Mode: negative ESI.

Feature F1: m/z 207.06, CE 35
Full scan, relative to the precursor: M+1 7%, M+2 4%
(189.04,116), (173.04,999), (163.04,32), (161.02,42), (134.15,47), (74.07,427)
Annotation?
Tentative composition C10H11N2OS-. May be an in-source fragment. Retention time: 37.6 min.

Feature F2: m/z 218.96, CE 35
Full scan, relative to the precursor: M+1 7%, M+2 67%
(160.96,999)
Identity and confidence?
[M-H]- of C8H6Cl2O3; best candidate, uncertain: 2,4-Dichlorophenoxyacetic acid, O=C(O)COc1ccc(Cl)cc1Cl. Retention time: 37.6 min.
Ranked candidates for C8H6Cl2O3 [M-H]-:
  56% 2,4-Dichlorophenoxyacetic acid, O=C(O)COc1ccc(Cl)cc1Cl
  44% something else

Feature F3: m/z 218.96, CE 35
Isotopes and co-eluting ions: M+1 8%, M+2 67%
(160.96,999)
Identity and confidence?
Ion formula C8H5Cl2O3-; adduct and structure open. Retention time: 37.7 min.

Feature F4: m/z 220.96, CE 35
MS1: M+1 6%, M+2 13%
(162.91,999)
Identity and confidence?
Ion formula C8H5Cl2O3-; adduct and structure open. The selected precursor is its M+2 isotope peak. Retention time: 37.5 min.

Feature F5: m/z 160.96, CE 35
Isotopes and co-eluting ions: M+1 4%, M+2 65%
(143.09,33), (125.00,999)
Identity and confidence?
Ion formula C6H3Cl2O-; adduct and structure open. A better scan would help confirm this. Retention time: 37.8 min.

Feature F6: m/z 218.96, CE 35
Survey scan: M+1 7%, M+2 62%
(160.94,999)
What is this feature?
Tentative composition C8H5Cl2O3-. A better scan would help confirm this. Retention time: 37.7 min.

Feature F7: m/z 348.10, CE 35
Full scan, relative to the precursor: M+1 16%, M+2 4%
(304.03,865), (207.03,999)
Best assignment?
Tentatively Ampicillin, CC1(C)SC2C(NC(=O)C(N)c3ccccc3)C(=O)N2C1C(=O)O or a related isomer (C16H19N3O4S, [M-H]-). A better scan would help confirm this. Retention time: 37.7 min.
Ranked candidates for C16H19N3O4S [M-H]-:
  68% Ampicillin, CC1(C)SC2C(NC(=O)C(N)c3ccccc3)C(=O)N2C1C(=O)O
  3% Penicillin T, CC1(C)SC2C(NC(=O)Cc3ccc(N)cc3)C(=O)N2C1C(=O)O
  29% something else

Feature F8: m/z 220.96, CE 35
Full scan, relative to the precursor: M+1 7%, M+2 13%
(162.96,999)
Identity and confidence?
Ion formula C8H5Cl2O3-; adduct and structure open. The selected precursor is its M+2 isotope peak. Retention time: 37.8 min.

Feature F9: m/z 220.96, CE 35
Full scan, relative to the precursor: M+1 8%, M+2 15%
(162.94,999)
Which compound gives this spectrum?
Tentative composition C8H5Cl2O3-. The selected precursor is its M+2 isotope peak. Retention time: 37.7 min.

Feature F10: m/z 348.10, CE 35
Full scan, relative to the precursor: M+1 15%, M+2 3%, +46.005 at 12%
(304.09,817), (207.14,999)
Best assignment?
Tentative composition C16H18N3O4S-. A better scan would help confirm this. Retention time: 37.6 min.

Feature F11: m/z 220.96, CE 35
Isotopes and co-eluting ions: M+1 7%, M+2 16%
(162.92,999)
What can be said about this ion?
Ion formula C8H5Cl2O3-; adduct and structure open. The selected precursor is its M+2 isotope peak. Retention time: 37.5 min.

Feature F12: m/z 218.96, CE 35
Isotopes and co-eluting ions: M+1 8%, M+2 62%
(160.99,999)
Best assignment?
Ion formula C8H5Cl2O3-; adduct and structure open. A better scan would help confirm this. Retention time: 37.7 min.

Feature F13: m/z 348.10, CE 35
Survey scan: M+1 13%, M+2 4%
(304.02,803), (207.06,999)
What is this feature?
Tentatively Ampicillin, CC1(C)SC2C(NC(=O)C(N)c3ccccc3)C(=O)N2C1C(=O)O or a related isomer (C16H19N3O4S, [M-H]-). A better scan would help confirm this. Retention time: 37.6 min.
Ranked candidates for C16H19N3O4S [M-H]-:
  68% Ampicillin, CC1(C)SC2C(NC(=O)C(N)c3ccccc3)C(=O)N2C1C(=O)O
  3% Penicillin T, CC1(C)SC2C(NC(=O)Cc3ccc(N)cc3)C(=O)N2C1C(=O)O
  29% something else

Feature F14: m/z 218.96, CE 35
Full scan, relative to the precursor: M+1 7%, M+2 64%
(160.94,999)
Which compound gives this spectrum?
Tentative composition C8H5Cl2O3-. Retention time: 37.6 min.

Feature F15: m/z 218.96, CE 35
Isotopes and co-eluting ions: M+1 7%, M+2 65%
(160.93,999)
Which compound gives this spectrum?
Ion formula C8H5Cl2O3-; adduct and structure open. A better scan would help confirm this. Retention time: 37.5 min.

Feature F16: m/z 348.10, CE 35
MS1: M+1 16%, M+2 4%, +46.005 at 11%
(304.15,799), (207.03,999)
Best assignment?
Tentatively Ampicillin, CC1(C)SC2C(NC(=O)C(N)c3ccccc3)C(=O)N2C1C(=O)O or a related isomer (C16H19N3O4S, [M-H]-). A better scan would help confirm this. Retention time: 37.8 min.
Ranked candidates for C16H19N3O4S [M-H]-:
  68% Ampicillin, CC1(C)SC2C(NC(=O)C(N)c3ccccc3)C(=O)N2C1C(=O)O
  3% Penicillin T, CC1(C)SC2C(NC(=O)Cc3ccc(N)cc3)C(=O)N2C1C(=O)O
  29% something else

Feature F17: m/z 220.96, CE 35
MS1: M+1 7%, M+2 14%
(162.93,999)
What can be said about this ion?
Ion formula C8H5Cl2O3-; adduct and structure open. The selected precursor is its M+2 isotope peak. Retention time: 37.7 min.

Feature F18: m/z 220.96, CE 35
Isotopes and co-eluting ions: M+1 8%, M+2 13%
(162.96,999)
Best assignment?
Ion formula C8H5Cl2O3-; adduct and structure open. The selected precursor is its M+2 isotope peak. Retention time: 37.7 min.

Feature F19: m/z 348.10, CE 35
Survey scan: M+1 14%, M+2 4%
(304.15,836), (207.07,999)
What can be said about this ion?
Tentatively Ampicillin, CC1(C)SC2C(NC(=O)C(N)c3ccccc3)C(=O)N2C1C(=O)O or a related isomer (C16H19N3O4S, [M-H]-). Retention time: 37.7 min.
Ranked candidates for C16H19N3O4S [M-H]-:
  49% Ampicillin, CC1(C)SC2C(NC(=O)C(N)c3ccccc3)C(=O)N2C1C(=O)O
  51% something else

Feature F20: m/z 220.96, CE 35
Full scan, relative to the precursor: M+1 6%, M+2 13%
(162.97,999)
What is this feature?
Ion formula C8H5Cl2O3-; adduct and structure open. The selected precursor is its M+2 isotope peak. Retention time: 37.6 min.

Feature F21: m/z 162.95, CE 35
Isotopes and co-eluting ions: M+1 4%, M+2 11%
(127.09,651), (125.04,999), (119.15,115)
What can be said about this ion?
Reads as inorganic or metal-containing ion. A better scan would help confirm this. Retention time: 37.7 min.

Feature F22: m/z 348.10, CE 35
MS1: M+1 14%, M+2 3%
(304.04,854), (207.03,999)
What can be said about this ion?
Tentatively Ampicillin, CC1(C)SC2C(NC(=O)C(N)c3ccccc3)C(=O)N2C1C(=O)O or a related isomer (C16H19N3O4S, [M-H]-). A better scan would help confirm this. Retention time: 37.7 min.
Ranked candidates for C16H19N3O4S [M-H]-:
  68% Ampicillin, CC1(C)SC2C(NC(=O)C(N)c3ccccc3)C(=O)N2C1C(=O)O
  3% Penicillin T, CC1(C)SC2C(NC(=O)Cc3ccc(N)cc3)C(=O)N2C1C(=O)O
  29% something else

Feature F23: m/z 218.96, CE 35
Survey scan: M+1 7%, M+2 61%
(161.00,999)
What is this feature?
Ion formula C8H5Cl2O3-; adduct and structure open. A better scan would help confirm this. Retention time: 37.7 min.

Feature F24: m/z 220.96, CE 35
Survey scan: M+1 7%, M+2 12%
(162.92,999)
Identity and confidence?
Tentative composition C8H5Cl2O3-. The selected precursor is its M+2 isotope peak. Retention time: 37.5 min.

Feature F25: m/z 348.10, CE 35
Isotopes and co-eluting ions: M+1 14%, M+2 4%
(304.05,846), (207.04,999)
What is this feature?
Tentatively Ampicillin, CC1(C)SC2C(NC(=O)C(N)c3ccccc3)C(=O)N2C1C(=O)O or a related isomer (C16H19N3O4S, [M-H]-). A better scan would help confirm this. Retention time: 37.7 min.
Ranked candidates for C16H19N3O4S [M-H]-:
  68% Ampicillin, CC1(C)SC2C(NC(=O)C(N)c3ccccc3)C(=O)N2C1C(=O)O
  3% Penicillin T, CC1(C)SC2C(NC(=O)Cc3ccc(N)cc3)C(=O)N2C1C(=O)O
  29% something else

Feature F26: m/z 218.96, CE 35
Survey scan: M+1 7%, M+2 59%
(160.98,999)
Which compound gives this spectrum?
Tentative composition C8H5Cl2O3-. Retention time: 37.5 min.

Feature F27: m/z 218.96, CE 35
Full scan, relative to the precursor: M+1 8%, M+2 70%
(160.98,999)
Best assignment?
Tentative composition C8H5Cl2O3-. Retention time: 37.6 min.

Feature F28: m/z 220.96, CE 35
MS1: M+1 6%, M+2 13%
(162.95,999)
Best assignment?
Ion formula C8H5Cl2O3-; adduct and structure open. The selected precursor is its M+2 isotope peak. Retention time: 37.6 min.

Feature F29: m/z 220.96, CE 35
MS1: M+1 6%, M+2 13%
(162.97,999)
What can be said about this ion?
Tentative composition C8H5Cl2O3-. The selected precursor is its M+2 isotope peak. Retention time: 37.6 min.

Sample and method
Listed for the study as a whole: Jatropha curcas, blank sample
Mass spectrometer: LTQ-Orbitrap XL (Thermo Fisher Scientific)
Sample metadata: dev stage: stage 1 (female flower-buds); tissue: fruit; isolate: KDRI2022_SE15_JC0001
Dataset: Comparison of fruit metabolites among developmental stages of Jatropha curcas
